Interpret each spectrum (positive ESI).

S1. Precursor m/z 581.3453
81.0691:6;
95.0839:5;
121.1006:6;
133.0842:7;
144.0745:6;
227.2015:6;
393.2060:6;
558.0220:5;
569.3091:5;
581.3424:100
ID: Tentative composition C33H50NaO7+. A better scan would help confirm this. tR 7.5 min.

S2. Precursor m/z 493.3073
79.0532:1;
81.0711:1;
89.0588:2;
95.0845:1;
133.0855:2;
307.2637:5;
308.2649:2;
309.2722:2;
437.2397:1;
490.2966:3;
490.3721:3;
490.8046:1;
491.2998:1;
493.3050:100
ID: Mass differences fit C4H8 to 437.2397. Small ions: 95.0845 C7H11+, 89.0588 C4H9O2+, 79.0532 C6H7+. Often a marker: 89.0588 (polyethylene glycol unit); isomers are possible. tR 8.0 min.

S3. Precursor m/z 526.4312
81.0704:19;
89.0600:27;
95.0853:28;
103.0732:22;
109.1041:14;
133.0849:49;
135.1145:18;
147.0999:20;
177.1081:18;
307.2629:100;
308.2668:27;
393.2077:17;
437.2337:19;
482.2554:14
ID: Small ions: 133.0849 C6H13O3+, 95.0853 C7H11+. Often a marker: 133.0849 (polyethylene glycol unit); isomers are possible. tR 7.9 min.

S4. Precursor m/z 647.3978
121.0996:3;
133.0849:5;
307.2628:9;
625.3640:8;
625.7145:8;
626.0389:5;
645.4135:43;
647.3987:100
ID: Small ions: 133.0849 C6H13O3+, 121.0996 C9H13+. tR 7.5 min.

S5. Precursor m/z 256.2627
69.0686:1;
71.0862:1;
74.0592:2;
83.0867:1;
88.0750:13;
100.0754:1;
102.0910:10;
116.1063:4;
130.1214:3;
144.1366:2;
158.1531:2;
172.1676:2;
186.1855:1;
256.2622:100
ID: Likely Palmitamide, CCCCCCCCCCCCCCCC(N)=O or a close isomer (C16H33NO, [M+H]+). Likely class: Fatty Acyls. tR 7.9 min.
Candidates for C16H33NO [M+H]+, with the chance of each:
Palmitamide, CCCCCCCCCCCCCCCC(N)=O 74%
something else 26%
Peak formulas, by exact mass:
m/z 69.0686 C5H9+
m/z 74.0592 C3H8NO+
m/z 88.0750 C4H10NO+
m/z 100.0754 C5H10NO+
m/z 102.0910 C5H12NO+
m/z 116.1063 C6H14NO+
m/z 130.1214 C7H16NO+
m/z 144.1366 C8H18NO+
m/z 158.1531 C9H20NO+ (C7H14 lost)
m/z 172.1676 C10H22NO+ (C6H12 lost)
m/z 256.2622 C16H34NO+ precursor

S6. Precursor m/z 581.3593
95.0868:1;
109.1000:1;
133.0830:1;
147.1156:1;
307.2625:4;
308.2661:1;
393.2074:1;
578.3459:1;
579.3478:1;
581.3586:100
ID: Small ions: 147.1156 C11H15+, 109.1000 C8H13+. tR 7.9 min.

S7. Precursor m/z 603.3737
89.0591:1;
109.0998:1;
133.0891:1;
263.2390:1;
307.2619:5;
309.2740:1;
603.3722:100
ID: Small ions: 109.0998 C8H13+, 89.0591 C4H9O2+. Often a marker: 89.0591 (polyethylene glycol unit); isomers are possible. tR 7.9 min.

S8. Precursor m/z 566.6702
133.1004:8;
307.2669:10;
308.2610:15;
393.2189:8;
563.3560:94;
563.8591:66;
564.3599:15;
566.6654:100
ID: Likely inorganic or metal-containing ion. A better scan would help confirm this. tR 7.5 min.

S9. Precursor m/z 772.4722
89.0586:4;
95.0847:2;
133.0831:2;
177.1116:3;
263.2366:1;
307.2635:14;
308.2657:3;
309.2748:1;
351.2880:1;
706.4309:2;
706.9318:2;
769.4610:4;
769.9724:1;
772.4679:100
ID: Small ions: 95.0847 C7H11+, 89.0586 C4H9O2+. Often a marker: 89.0586 (polyethylene glycol unit); isomers are possible. tR 7.6 min.

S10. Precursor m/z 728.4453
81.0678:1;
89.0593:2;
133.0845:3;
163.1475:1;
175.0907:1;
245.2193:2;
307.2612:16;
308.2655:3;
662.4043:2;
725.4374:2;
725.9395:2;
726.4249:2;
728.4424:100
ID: Small ions: 133.0845 C6H13O3+, 89.0593 C4H9O2+. Often a marker: 133.0845 (polyethylene glycol unit), 89.0593 (polyethylene glycol unit); isomers are possible. tR 7.6 min.

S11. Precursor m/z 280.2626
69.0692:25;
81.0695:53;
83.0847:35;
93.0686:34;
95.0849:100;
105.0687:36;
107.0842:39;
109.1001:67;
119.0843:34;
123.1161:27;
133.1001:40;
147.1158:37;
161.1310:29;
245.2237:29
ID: Tentatively the lipid FA 18:2 amide (C18H33NO, [M+H]+). tR 7.6 min.
Peak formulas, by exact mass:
m/z 69.0692 C5H9+
m/z 81.0695 C6H9+
m/z 83.0847 C6H11+
m/z 93.0686 C7H9+
m/z 95.0849 C7H11+
m/z 105.0687 C8H9+
m/z 107.0842 C8H11+
m/z 109.1001 C8H13+
m/z 119.0843 C9H11+
m/z 123.1161 C9H15+
m/z 133.1001 C10H13+
m/z 147.1158 C11H15+
m/z 245.2237 C18H29+ (H2O + NH3 lost)

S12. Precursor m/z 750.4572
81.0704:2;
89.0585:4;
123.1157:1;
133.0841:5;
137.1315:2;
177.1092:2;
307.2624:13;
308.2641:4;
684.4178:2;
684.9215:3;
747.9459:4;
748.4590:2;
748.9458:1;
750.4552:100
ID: Small ions: 137.1315 C10H17+, 123.1157 C9H15+, 89.0585 C4H9O2+. Often a marker: 89.0585 (polyethylene glycol unit); isomers are possible. tR 7.6 min.

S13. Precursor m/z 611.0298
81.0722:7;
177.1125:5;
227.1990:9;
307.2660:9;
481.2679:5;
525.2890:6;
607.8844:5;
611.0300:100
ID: Likely inorganic or metal-containing ion. A better scan would help confirm this. tR 7.5 min.

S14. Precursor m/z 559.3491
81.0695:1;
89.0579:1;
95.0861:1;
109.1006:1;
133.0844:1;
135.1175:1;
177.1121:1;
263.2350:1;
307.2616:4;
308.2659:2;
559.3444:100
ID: Ranked ion formulas (unconfirmed): C30H47N4O6+ (score 0.22, explains 83%). Small ions: 133.0844 C6H13O3+, 109.1006 C8H13+, 81.0695 C6H9+. Often a marker: 133.0844 (polyethylene glycol unit); isomers are possible. tR 7.9 min.

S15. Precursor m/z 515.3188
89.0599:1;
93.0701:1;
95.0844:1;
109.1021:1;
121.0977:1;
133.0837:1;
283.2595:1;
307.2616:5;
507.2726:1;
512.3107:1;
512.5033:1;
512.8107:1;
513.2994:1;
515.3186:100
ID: Small ions: 95.0844 C7H11+. tR 7.9 min.

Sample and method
Source given for the study: Marine Sediment
Acquired on: impact
Sample metadata: material: marine reef sediment; method: C18 RP-UHPLC, positive mode, Bruker maXis Impact; extract: 50% methanol
Title: SEED Sediment Samples Dec 2018
Keywords: Marine Sediment, Reef, Soil
